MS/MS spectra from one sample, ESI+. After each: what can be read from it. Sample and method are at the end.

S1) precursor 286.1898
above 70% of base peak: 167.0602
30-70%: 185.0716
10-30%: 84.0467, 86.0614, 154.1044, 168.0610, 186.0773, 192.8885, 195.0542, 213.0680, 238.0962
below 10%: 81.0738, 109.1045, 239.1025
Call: By mass alone: 86.0614 C4H8NO+. No formula scored well. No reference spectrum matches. Retention 5.0 min.

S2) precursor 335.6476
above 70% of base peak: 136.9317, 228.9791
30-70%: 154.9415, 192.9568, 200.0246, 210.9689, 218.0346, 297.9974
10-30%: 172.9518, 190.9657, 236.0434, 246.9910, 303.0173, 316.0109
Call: No formula scored well. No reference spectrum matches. Retention 6.0 min.

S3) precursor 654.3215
above 70% of base peak: 493.2512
30-70%: 195.0029 [C3H9NaO6P+], 437.1934, 494.2567
10-30%: 195.0479 [C6H11O7+], 299.2587 [C18H35O3+], 339.2503, 356.0685, 401.2097 [C18H35NaO6P+], 419.2148, 438.2036, 475.2429, 509.0835, 654.3229 [C27H54NNaO13P+ (precursor)]
Call: Ion C27H54NNaO13P+, likely [M+Na]+ of C27H54NO13P; structure open. This ion alone may not settle the call. Retention 6.0 min.

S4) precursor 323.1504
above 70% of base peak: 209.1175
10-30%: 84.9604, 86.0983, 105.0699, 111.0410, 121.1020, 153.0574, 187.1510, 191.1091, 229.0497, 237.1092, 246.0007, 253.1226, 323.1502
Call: Neutral losses: C5H8O4 to 191.1091. By mass alone: 121.1020 C9H13+, 86.0983 C5H12N+. Often a marker: 86.0983 (leucine or isoleucine immonium); isomers are possible. No formula scored well. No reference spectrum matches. Retention 6.4 min.

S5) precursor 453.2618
above 70% of base peak: 155.0122, 299.2576 [C18H35O3+]
10-30%: 98.9848 [H4O4P+], 109.1024 [C8H13+], 111.1173 [C8H15+], 123.1162 [C9H15+], 137.0018 [C3H6O4P+], 137.1344 [C10H17+], 300.2632
below 10%: 81.0695 [C6H9+], 95.0861 [C7H11+], 151.1486 [C11H19+], 207.2130 [C15H27+], 379.2250 [C18H36O6P+]
Call: Tentative composition C21H42O8P+. Retention 6.4 min.

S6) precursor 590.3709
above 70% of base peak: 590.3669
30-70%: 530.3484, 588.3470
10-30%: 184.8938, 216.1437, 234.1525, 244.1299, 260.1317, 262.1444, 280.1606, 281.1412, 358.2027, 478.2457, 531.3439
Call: Neutral losses: C2H4O2 to 530.3484. No formula scored well. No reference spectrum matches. Retention 8.6 min.

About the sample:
Source given for the study: environmental samples
Mass spectrometer: maXis
Preparation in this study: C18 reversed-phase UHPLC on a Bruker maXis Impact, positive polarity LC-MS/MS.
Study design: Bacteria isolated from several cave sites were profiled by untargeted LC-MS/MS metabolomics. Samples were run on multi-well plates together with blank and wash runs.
Setting: cave
Material: bacterial isolate
Study: Cave Bacteria Metabolic Profiling
Repository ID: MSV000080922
